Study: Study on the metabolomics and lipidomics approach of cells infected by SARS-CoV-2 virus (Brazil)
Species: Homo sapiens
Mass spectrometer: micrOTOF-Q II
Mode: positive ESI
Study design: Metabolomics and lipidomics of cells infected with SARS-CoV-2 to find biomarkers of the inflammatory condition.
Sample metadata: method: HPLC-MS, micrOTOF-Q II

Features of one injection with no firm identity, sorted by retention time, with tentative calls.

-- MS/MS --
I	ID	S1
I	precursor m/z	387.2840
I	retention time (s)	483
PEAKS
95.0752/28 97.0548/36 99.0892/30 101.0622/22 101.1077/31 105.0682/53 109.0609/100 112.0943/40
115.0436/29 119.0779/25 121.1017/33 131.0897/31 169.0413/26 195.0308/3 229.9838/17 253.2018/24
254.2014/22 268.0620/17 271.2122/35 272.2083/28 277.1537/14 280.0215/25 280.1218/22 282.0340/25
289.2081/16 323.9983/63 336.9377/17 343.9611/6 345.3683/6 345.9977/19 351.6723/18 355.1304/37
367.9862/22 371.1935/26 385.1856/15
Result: By mass alone: 121.1017 C9H13+, 101.1077 C5H13N2+.

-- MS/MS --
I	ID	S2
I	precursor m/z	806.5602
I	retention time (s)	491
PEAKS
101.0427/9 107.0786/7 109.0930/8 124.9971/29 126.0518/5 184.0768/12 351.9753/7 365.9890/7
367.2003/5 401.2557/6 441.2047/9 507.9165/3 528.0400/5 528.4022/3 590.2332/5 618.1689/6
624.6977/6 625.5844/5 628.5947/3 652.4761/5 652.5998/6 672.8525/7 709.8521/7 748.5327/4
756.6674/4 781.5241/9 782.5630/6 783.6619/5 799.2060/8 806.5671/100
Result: Ion formula probably C46H81NO8P+.

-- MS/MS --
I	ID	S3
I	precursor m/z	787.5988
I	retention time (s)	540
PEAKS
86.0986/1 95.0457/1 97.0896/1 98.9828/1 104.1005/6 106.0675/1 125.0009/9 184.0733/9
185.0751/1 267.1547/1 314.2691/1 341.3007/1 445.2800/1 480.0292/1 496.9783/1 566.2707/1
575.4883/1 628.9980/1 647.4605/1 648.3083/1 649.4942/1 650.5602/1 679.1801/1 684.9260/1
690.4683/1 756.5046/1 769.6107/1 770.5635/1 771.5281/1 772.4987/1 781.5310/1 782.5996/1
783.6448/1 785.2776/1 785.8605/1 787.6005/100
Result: Composition C44H85NO8P+; not identified further. The selected precursor is its M+1 isotope peak.
